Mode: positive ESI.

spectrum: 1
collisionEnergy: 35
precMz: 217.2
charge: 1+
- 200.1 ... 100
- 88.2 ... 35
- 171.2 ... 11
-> Ion formula probably C10H21N2O3+. This scan alone may not settle the call. It comes off at 1049 s.

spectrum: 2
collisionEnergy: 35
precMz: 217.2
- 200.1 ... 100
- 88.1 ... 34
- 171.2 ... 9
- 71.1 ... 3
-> Ion formula probably C10H21N2O3+. This scan alone may not settle the call. It comes off at 1050 s.

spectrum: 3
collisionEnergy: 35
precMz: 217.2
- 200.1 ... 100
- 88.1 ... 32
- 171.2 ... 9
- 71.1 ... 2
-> Ion formula probably C10H21N2O3+. This scan alone may not settle the call. It comes off at 1053 s.

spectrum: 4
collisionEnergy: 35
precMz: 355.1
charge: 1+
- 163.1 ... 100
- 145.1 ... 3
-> The ion is C16H19O9+. This scan alone may not settle the call. It comes off at 1055 s.

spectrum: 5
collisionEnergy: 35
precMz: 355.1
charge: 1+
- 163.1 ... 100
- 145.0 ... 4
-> The ion is C16H19O9+. This scan alone may not settle the call. It comes off at 1057 s.

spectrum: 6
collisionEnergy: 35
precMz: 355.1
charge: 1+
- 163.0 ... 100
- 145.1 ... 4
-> The ion is C16H19O9+. This scan alone may not settle the call. It comes off at 1059 s.

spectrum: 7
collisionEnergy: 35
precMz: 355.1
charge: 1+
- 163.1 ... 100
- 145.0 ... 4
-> The ion is C16H19O9+. This scan alone may not settle the call. It comes off at 1064 s.

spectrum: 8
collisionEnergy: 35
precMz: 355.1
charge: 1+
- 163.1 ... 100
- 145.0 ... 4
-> The ion is C16H19O9+. This scan alone may not settle the call. It comes off at 1069 s.

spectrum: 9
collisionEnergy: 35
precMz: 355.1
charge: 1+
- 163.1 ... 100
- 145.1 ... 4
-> The ion is C16H19O9+. This scan alone may not settle the call. It comes off at 1071 s.

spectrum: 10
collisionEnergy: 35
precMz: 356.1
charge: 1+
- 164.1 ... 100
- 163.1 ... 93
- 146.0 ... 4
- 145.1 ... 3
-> The ion is C16H19O9+. What was isolated is the M+1 isotope of that ion. It comes off at 1071 s.

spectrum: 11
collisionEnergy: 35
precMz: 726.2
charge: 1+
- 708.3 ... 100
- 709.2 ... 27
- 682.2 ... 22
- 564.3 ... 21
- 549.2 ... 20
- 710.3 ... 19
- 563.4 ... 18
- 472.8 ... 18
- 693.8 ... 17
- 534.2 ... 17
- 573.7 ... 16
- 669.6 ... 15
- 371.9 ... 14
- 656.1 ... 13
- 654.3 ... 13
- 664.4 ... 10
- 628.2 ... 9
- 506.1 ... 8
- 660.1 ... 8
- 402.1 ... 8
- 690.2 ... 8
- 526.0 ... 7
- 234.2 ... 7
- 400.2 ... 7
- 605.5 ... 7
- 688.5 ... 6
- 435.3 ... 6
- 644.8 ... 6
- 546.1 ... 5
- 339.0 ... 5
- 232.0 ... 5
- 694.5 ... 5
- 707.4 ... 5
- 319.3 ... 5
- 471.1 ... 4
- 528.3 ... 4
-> Ion formula probably C32H40NO18+. Another ion of the same compound would help confirm this. It comes off at 1072 s.

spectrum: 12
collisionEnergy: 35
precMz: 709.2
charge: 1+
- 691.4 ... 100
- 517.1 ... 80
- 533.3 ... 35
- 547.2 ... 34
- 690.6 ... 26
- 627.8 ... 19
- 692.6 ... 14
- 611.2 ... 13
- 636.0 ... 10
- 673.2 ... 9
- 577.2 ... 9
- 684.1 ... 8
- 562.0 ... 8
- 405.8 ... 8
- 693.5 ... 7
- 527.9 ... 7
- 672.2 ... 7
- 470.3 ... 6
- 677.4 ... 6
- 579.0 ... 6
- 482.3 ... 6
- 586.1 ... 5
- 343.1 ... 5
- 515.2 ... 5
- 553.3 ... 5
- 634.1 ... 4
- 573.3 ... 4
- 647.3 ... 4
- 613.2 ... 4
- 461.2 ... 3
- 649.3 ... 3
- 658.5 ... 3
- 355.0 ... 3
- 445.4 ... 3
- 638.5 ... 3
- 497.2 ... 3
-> Ion formula probably C32H37O18+. Another ion of the same compound would help confirm this. It comes off at 1073 s.

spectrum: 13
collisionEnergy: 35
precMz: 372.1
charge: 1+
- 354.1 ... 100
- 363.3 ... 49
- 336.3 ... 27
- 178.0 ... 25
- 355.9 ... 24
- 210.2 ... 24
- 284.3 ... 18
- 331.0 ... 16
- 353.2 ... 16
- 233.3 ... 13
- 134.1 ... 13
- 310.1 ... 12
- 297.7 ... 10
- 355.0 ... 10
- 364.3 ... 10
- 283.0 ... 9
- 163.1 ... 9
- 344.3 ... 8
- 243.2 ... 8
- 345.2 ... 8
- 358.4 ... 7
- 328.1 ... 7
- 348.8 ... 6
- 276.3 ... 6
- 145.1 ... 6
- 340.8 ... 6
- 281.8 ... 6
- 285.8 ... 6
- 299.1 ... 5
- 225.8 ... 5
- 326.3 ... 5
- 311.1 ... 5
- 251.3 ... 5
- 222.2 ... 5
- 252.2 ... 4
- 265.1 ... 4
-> Ion formula probably C16H22NO9+. Another ion of the same compound would help confirm this. It comes off at 1076 s.

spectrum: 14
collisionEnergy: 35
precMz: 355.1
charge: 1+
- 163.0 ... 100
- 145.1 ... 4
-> [M+H]+ of C16H18O9; probably Chlorogenic Acid, O=C(C=Cc1ccc(O)c(O)c1)OC1CC(O)(C(=O)O)CC(O)C1O or a near isomer. This scan alone may not settle the call. Confidence 0.81. It comes off at 1082 s.
Possible structures for C16H18O9 [M+H]+ (probability): Chlorogenic Acid, O=C(C=Cc1ccc(O)c(O)c1)OC1CC(O)(C(=O)O)CC(O)C1O 0.43 | Cryptochlorogenic acid, O=C(C=Cc1ccc(O)c(O)c1)OC1C(O)CC(O)(C(=O)O)CC1O 0.10 | 1-Caffeoylquinic acid, O=C(C=Cc1ccc(O)c(O)c1)OC1(C(=O)O)CC(O)C(O)C(O)C1 0.08 | O=C(C=Cc1ccc(O)c(O)c1)OC1CC(O)C(C(=O)O)C(O)C1O 0.03 | O=C(C=Cc1ccc(O)c(O)c1)OC(=O)C1(O)CC(O)C(O)C(O)C1 0.03 | none of these 0.33

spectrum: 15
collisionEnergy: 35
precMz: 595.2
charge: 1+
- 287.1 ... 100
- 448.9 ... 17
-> Ion formula probably C27H31O15+. This scan alone may not settle the call. It comes off at 1267 s.

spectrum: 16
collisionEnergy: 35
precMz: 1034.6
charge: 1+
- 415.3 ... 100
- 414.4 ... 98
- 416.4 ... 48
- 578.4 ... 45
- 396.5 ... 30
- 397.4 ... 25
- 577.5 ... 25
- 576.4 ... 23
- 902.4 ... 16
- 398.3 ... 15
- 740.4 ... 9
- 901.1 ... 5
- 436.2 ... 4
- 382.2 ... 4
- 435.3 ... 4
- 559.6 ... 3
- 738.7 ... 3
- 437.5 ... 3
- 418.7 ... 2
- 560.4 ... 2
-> Ion formula probably C50H84NO21+. Confidence 0.71. It comes off at 1276 s.

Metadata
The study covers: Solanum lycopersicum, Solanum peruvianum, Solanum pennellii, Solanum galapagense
Instrument: LTQ-FT (Thermo Fisher Scientific)
This injection: cultivar: LA1777; organism: Solanum habrochaites; tissue: fruit
Dataset: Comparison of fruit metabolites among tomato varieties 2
